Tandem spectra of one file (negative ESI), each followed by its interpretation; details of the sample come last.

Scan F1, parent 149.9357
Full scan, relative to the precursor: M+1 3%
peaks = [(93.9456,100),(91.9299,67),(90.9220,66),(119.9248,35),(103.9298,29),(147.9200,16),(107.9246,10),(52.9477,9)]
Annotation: Reads as inorganic or metal-containing ion. Estimated probability 0.80. RT 12.2 min. Collision energy 21.5.

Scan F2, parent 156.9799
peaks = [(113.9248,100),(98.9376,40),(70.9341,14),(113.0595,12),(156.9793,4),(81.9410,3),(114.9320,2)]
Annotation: Reads as inorganic or metal-containing ion. Estimated probability 0.80. RT 12.2 min. Collision energy 21.5.

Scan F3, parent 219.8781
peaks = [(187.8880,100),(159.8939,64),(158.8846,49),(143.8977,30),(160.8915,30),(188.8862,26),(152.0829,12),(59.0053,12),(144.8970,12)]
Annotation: Reads as inorganic or metal-containing ion. Estimated probability 0.80. RT 12.2 min. Collision energy 21.5.

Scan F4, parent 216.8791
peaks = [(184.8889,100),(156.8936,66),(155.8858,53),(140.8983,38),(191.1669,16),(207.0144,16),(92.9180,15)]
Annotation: Reads as inorganic or metal-containing ion. Estimated probability 0.80. RT 12.2 min. Collision energy 21.5.

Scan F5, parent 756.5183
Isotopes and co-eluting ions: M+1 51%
peaks = [(756.5184,100,"C41H75NO9P- precursor"),(279.2327,100,"C18H31O2-"),(255.2326,35,"C16H31O2-"),(219.0850,12),(84.0594,6),(279.7924,6),(532.4590,5,"C30H62NO6-"),(305.7805,5),(58.9762,5),(185.1945,5),(150.9845,5)]
Annotation: C41H75NO9P-; most likely C41H76NO9P as [M-H]-. No structure assigned. Likely class: Glycerophospholipids. Estimated probability 0.82. RT 12.2 min. Collision energy 21.5.
Structure candidates for C41H76NO9P [M-H]-, most likely first: CCCCCC=CCC=CCCCCCCCC(=O)OC(COC(=O)CCCCCCCCCCCCCCC)COP(=O)(O)OCCNC(C)=O (in silico) (5%); CCCCCCC=CC=CCCCCCCCC(=O)OCC(COP(=O)(O)OCCNC(=O)CCCCCCCCCCCCCCC)OC(C)=O (4%); CCCCCC=CCC=CCCCCCCCC(=O)OCC(COP(=O)(O)OCCNC(C)=O)OC(=O)CCCCCCCCCCCCCCC (in silico) (3%); CCCCCC=CCC=CCCCCCCCC(=O)OC(COC(C)=O)COP(=O)(O)OCCNC(=O)CCCCCCCCCCCCCCC (3%); none of these (85%)

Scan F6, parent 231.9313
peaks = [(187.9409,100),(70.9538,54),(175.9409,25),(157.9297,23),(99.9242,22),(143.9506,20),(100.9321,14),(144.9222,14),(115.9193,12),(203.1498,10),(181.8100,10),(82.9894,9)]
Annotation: Reads as inorganic or metal-containing ion. Estimated probability 0.80. RT 12.3 min. Collision energy 21.5.

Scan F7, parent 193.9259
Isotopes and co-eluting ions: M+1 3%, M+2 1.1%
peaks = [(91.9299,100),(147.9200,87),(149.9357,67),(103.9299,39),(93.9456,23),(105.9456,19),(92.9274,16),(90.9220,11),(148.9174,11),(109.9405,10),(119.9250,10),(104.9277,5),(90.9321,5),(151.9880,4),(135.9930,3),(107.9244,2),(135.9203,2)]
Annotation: Reads as inorganic or metal-containing ion. Estimated probability 0.80. RT 12.3 min. Collision energy 21.5.

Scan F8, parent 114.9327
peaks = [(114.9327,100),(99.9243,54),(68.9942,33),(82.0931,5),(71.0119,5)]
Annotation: Reads as inorganic or metal-containing ion. This scan alone may not settle the call. Estimated probability 0.78. RT 12.3 min. Collision energy 21.5.

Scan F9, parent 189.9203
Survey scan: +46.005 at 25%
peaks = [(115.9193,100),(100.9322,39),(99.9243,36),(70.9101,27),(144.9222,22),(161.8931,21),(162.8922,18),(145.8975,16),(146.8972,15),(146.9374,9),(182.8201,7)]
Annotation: Reads as inorganic or metal-containing ion. Estimated probability 0.80. RT 12.3 min. Collision energy 21.5.

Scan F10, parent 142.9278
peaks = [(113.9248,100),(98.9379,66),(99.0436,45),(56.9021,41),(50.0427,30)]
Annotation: Reads as inorganic or metal-containing ion. Estimated probability 0.65. RT 12.3 min. Collision energy 21.5.

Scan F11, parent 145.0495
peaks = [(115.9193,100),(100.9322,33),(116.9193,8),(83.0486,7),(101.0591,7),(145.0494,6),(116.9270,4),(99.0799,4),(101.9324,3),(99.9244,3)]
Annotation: Reads as inorganic or metal-containing ion. Estimated probability 0.80. The spectrum may be mixed. RT 12.3 min. Collision energy 21.5.

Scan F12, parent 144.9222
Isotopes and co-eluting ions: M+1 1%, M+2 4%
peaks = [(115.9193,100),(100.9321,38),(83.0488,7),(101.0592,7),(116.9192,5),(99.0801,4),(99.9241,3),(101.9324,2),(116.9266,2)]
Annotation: Reads as inorganic or metal-containing ion. Estimated probability 0.80. RT 12.3 min. Collision energy 21.5.

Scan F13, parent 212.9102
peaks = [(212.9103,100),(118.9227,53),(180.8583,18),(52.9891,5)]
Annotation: Reads as inorganic or metal-containing ion. This scan alone may not settle the call. Estimated probability 0.78. RT 12.3 min. Collision energy 21.5.

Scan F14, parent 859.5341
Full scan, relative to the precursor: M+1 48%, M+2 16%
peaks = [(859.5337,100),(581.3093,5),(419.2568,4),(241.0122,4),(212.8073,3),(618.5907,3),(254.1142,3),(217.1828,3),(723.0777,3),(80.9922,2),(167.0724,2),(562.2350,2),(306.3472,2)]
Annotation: C45H80O13P-; most likely C45H81O13P as [M-H]-. No structure assigned. RT 12.3 min. Collision energy 21.5.

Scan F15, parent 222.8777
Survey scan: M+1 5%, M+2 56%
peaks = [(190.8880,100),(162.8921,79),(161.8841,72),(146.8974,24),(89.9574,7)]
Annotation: Reads as inorganic or metal-containing ion. Estimated probability 0.80. RT 12.4 min. Collision energy 21.5.

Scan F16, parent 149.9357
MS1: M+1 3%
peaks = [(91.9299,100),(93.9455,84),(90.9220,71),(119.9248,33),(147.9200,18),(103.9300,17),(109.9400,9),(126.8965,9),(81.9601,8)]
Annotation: Reads as inorganic or metal-containing ion. Estimated probability 0.80. RT 12.4 min. Collision energy 21.5.

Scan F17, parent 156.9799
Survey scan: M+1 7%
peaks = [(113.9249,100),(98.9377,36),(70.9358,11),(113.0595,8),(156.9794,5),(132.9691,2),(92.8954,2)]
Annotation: Reads as inorganic or metal-containing ion. Estimated probability 0.80. RT 12.4 min. Collision energy 21.5.

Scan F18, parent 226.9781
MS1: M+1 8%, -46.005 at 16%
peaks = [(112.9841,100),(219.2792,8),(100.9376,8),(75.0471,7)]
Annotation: Reads as inorganic or metal-containing ion. Estimated probability 0.65. RT 12.4 min. Collision energy 21.5.

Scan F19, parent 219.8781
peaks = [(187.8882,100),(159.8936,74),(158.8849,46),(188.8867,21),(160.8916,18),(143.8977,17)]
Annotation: Reads as inorganic or metal-containing ion. Estimated probability 0.80. RT 12.4 min. Collision energy 21.5.

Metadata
Organism: Solanum lycopersicum
Instrument: Thermo Q Exactive Plus Orbitrap
Sample: strain: Moneymaker; extract: isopropanol/chloroform/methanol lipid extraction; treatment: hypoxia (48 h waterlogging); method: C30 reversed phase, negative mode; material: roots; chromatography: Reversed phase; Thermo Accucore C30 (150 x 2.1mm,2.6um)
Title: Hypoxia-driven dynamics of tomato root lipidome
